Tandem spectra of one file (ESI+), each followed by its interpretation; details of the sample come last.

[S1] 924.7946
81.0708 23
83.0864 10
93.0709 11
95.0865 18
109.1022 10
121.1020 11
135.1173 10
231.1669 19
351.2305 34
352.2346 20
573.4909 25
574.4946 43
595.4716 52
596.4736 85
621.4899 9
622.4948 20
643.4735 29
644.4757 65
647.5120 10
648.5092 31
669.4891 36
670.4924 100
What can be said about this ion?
Tentative composition C59H104NO6+. The selected precursor is its M+2 isotope peak. The spectrum may be mixed. RT = 15.8 min CE 25.

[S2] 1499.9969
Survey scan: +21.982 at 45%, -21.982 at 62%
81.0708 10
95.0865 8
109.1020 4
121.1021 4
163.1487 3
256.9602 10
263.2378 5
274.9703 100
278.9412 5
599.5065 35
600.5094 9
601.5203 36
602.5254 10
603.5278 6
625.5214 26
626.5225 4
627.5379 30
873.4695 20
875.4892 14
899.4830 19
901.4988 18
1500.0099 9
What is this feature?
Tentative composition C83H146NaO17P2+. Some main peaks are unassigned, so the spectrum may be mixed. RT = 15.8 min CE 25.

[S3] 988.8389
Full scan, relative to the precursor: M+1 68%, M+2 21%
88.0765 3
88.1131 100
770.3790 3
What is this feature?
Tentative composition C64H110NO6+. This scan alone may not settle the call. Estimated probability 0.79. RT = 15.9 min CE 25.

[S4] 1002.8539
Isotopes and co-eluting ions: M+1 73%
85.1025 7 C6H13+
102.1286 100 C6H16N+
168.0408 3
500.3779 4
608.0557 3
645.5070 3
728.1846 3
Best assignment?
Tentative composition C65H112NO6+. Estimated probability 0.78. RT = 15.9 min CE 25.

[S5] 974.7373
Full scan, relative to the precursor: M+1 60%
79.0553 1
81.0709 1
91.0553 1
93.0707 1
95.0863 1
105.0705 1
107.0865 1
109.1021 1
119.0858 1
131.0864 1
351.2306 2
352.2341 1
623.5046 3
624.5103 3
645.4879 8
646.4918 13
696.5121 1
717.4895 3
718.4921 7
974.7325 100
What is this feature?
Tentative composition C63H98NaO6+. The selected precursor is its M+1 isotope peak. RT = 15.9 min CE 25.

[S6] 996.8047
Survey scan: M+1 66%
79.0552 23 C6H7+
80.0587 8
81.0708 44 C6H9+
83.0866 14 C6H11+
91.0551 38 C7H7+
93.0707 34 C7H9+
95.0866 34 C7H11+
97.1023 11 C7H13+
105.0710 24 C8H9+
107.0866 19 C8H11+
109.1022 17 C8H13+
117.0707 29 C9H9+
119.0863 19 C9H11+
121.1020 17 C9H13+
122.0822 9
123.1179 8 C9H15+
129.0707 11 C10H9+
131.0863 25 C10H11+
133.1020 20 C10H13+
135.1179 20 C10H15+
145.1018 15 C11H13+
147.1176 12 C11H15+
159.1188 12 C12H15+
171.1183 10 C13H15+
173.1328 12
197.1328 8
211.1500 8 C16H19+
227.1802 9
265.2543 10 C18H33O+
293.2278 11 C22H29+
339.2897 13
649.5197 39
650.5264 100
651.5310 73
696.5089 13
960.8726 8
Identity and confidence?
Composition C65H106NO6+; not identified further. Class: Glycerolipids. Estimated probability 1.00. RT = 15.9 min CE 25.

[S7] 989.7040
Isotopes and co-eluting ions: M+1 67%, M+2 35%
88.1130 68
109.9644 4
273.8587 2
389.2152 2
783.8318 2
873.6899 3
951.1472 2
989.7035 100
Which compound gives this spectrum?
Tentative composition C63H98KO6+. This ion alone may not settle the call. RT = 15.9 min CE 25.

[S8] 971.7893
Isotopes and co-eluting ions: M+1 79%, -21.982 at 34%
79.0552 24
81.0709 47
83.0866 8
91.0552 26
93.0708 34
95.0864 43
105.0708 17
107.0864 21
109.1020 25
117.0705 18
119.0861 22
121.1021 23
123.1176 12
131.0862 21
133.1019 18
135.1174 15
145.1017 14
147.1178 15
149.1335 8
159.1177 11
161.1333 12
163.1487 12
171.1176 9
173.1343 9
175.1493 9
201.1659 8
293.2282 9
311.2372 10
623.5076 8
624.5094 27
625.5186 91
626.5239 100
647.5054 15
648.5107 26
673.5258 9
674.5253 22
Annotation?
Composition C63H104NO6+; not identified further. Class: Glycerolipids. The selected precursor is its M+1 isotope peak. Estimated probability 0.97. RT = 15.9 min CE 25.

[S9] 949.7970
79.0552 16 C6H7+
81.0709 32 C6H9+
83.0865 14 C6H11+
91.0553 11 C7H7+
93.0709 23 C7H9+
95.0865 39 C7H11+
97.1023 18 C7H13+
107.0866 18 C8H11+
109.1020 33 C8H13+
119.0863 12 C9H11+
121.1021 25 C9H13+
135.1178 15 C10H15+
265.2546 16 C18H33O+
339.2884 21
351.2308 36 C19H31N2O4+
493.3931 19 C30H53O5+
494.3954 26 C37H50+•
599.5059 39 C34H67N2O6+
601.5228 20 C39H69O4+
602.5264 18
604.5432 14
619.4737 21 C36H63N2O6+
621.4892 100 C36H65N2O6+
623.5041 33 C36H67N2O6+
625.5252 12 C41H69O4+
645.4881 92 C38H65N2O6+
647.5060 63 C38H67N2O6+
649.5213 18 C38H69N2O6+
667.4729 94 C40H63N2O6+
669.4874 32 C40H65N2O6+
671.5052 71 C40H67N2O6+
693.4882 45
Annotation?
Tentative composition C60H105N2O6+. This ion alone may not settle the call. Estimated probability 0.74. The spectrum may be mixed. RT = 16.0 min CE 25.

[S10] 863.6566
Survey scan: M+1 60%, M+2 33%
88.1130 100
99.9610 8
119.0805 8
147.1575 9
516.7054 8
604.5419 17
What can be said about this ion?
Composition C53H92KO6+; not identified further. This ion alone may not settle the call. RT = 16.0 min CE 25.

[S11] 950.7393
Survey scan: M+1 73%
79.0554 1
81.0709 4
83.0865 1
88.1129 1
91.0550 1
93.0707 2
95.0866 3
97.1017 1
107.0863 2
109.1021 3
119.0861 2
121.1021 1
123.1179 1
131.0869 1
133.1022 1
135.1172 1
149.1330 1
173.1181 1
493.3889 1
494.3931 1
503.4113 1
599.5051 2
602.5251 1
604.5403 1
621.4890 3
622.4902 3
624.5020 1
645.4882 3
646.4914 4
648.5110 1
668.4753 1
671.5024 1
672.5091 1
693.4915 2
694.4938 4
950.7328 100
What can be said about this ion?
Small ions: 133.1022 C10H13+, 131.0869 C10H11+, 123.1179 C9H15+, 121.1021 C9H13+, 119.0861 C9H11+, 109.1021 C8H13+, 107.0863 C8H11+, 97.1017 C7H13+, 95.0866 C7H11+, 93.0707 C7H9+, 91.0550 C7H7+, 88.1129 C5H14N+, 83.0865 C6H11+, 81.0709 C6H9+, 79.0554 C6H7+. Often a marker: 91.0550 (benzyl or tropylium); isomers are possible. Formula: undetermined. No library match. RT = 16.0 min CE 25.

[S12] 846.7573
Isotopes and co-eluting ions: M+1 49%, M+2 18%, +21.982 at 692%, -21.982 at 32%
81.0708 18 C6H9+
83.0864 8 C6H11+
93.0704 5 C7H9+
95.0865 15 C7H11+
96.0898 4
97.1020 6 C7H13+
109.1018 8 C8H13+
111.1176 3
121.1021 10 C9H13+
123.1179 9 C9H15+
135.1176 7 C10H15+
136.1210 3
137.1328 5 C10H17+
149.1331 4
219.2123 3
237.2222 9
238.2260 5
263.2377 4
264.2421 3
311.2579 4
312.2639 3
547.4736 14
548.4774 40
549.4808 43 C34H63NO4+•
573.4890 23
574.4934 92
575.4966 100 C36H65NO4+•
What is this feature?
Composition C53H100NO6+; not identified further. Class: Glycerolipids. This scan alone may not settle the call. Estimated probability 0.92. RT = 16.0 min CE 25.

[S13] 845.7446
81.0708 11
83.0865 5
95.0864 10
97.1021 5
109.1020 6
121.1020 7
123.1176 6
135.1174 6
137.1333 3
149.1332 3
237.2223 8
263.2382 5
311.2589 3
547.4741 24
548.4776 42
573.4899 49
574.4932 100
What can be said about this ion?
Composition C53H98NO6+; not identified further. The selected precursor is its M+1 isotope peak. RT = 16.0 min CE 25.

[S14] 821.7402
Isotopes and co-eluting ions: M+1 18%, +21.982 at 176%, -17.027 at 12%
81.0708 29 C6H9+
82.0742 7
83.0865 14 C6H11+
84.0896 7
85.1024 9 C6H13+
95.0865 25 C7H11+
96.0902 9
97.1017 12 C7H13+
109.1021 23 C8H13+
110.1057 7
110.9346 8
121.1021 10 C9H13+
122.1049 8
123.1178 15 C9H15+
124.1209 9
135.1177 8 C10H15+
136.1213 8
137.1331 9 C10H17+
238.2252 8
264.2431 8
521.4497 27 C32H59NO4+•
522.4607 54
523.4652 70
524.4675 45
546.4601 13
547.4687 24
548.4769 56
549.4810 100 C34H63NO4+•
550.4839 81
574.4944 26
575.4988 51
576.5013 53 C36H66NO4+
577.5121 24 C36H67NO4+•
578.5137 19
603.5298 11
604.5314 14
What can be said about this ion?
Tentative composition C50H97N2O6+. This ion alone may not settle the call. Estimated probability 0.89. RT = 16.1 min CE 25.

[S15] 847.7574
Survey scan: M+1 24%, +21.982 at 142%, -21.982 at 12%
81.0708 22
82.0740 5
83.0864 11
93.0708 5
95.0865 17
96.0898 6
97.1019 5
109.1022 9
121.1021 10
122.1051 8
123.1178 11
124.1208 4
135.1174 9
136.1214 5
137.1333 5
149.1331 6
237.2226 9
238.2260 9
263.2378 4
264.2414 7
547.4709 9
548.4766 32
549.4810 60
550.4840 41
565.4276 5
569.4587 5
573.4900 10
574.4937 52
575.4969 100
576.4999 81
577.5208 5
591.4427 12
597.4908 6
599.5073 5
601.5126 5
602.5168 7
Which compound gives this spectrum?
Composition C53H100NO6+; not identified further. Class: Glycerolipids. The selected precursor is its M+1 isotope peak. Estimated probability 0.91. RT = 16.1 min CE 25.

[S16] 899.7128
81.0709 1 C6H9+
83.0866 1 C6H11+
93.0707 1 C7H9+
95.0865 1 C7H11+
99.9650 3
99.9732 1
109.1022 1 C8H13+
121.1017 1 C9H13+
224.9164 1
224.9444 1
313.2750 1
351.2299 3
549.4899 3 C33H66NaO4+
571.4723 5 C35H64NaO4+
575.5056 1 C35H68NaO4+
595.4708 1
597.4838 1
599.5072 1
600.5086 3
601.5135 4
602.5161 2
617.4598 1
619.4717 1
621.4904 2 C39H66NaO4+
623.5063 1
643.4727 7 C41H64NaO4+
645.4877 3
671.5065 1 C43H68NaO4+
899.7129 100 C57H96NaO6+ precursor
What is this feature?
Tentative composition C57H96NaO6+. The spectrum may be mixed. RT = 16.2 min CE 25.

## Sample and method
Organism: Mus musculus
Acquired on: Thermo Q Exactive Plus Orbitrap
Study design: Hepatic lipidomics in mice tests how overexpressed LBP (LBP knock-in) changes liver lipid composition on normal or 16-week high-fat diet. A second set compares wild-type mice after 24 h fasting with and without 3 h N-acetylcysteine treatment.
Method: positive mode, reversed phase C18
Treatment: high-fat diet
Time: 16 weeks
Material: liver
Genotype: LBP overexpression knock-in (LBP KI/KI)
Data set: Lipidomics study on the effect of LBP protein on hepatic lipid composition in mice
